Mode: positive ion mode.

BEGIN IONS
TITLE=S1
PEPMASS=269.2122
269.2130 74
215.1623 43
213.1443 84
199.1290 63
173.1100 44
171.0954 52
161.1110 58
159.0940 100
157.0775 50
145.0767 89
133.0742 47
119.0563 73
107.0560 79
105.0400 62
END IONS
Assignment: Unassigned. tR 7.6 min.

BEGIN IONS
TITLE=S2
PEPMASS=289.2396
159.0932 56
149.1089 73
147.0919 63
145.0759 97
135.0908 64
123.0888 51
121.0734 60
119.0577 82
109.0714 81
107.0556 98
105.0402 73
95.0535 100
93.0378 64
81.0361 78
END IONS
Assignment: Low-mass fragments fit 147.0919 C9H11N2+, 145.0759 C9H9N2+. tR 7.6 min.

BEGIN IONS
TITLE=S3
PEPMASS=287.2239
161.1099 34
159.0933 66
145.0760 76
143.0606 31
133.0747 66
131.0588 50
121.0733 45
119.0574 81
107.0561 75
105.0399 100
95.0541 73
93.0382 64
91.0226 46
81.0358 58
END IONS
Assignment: Low-mass fragments fit 145.0760 C9H9N2+, 143.0606 C9H7N2+. tR 7.6 min.

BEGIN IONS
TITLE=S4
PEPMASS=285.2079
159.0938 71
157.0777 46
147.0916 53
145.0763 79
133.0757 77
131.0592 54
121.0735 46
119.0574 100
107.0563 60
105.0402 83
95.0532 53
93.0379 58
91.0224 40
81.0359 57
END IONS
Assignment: Low-mass fragments fit 147.0916 C9H11N2+, 145.0763 C9H9N2+, 133.0757 C8H9N2+. tR 7.6 min.

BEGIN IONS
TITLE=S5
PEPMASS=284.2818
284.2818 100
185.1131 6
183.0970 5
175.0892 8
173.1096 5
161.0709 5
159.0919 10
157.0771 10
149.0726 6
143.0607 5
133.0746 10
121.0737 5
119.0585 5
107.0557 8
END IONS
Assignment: No annotation. tR 8.0 min.

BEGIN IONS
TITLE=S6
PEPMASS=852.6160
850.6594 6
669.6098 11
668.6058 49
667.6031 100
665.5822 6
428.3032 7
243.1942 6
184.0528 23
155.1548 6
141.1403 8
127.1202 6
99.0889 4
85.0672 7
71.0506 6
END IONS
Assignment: Ion formula probably C48H87NO9P+. tR 7.9 min.
Peak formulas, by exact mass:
665.5822 = C38H82O6P+
667.6031 = C45H79O3+

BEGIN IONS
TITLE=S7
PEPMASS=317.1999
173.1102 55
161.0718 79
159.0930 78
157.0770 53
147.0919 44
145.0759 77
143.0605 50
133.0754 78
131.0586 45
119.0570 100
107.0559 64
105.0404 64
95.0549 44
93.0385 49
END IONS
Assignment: Low-mass fragments fit 147.0919 C9H11N2+, 145.0759 C9H9N2+, 143.0605 C9H7N2+. tR 7.6 min.

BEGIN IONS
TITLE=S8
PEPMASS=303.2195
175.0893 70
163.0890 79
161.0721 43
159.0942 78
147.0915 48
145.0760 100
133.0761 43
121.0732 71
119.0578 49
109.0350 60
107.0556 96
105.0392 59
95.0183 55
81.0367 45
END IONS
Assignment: Low-mass fragments fit 147.0915 C9H11N2+, 145.0760 C9H9N2+, 133.0761 C8H9N2+. tR 7.6 min.

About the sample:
Sample origin: Sarcophyton trocheliophorum
Mass spectrometer: maXis
Study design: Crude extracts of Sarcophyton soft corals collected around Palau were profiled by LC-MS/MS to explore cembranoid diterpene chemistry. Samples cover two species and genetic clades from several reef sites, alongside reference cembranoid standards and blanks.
Method: C18 reverse phase, ESI positive, maXis
Extract: dichloromethane-methanol (1:1)
Latitude and longitude as deposited: 7.26 N, 134.52 E
Setting: Short Drop-Off, outer slope
Material: soft coral crude extract
Project: Sarcophyton coral samples from Palau
MassIVE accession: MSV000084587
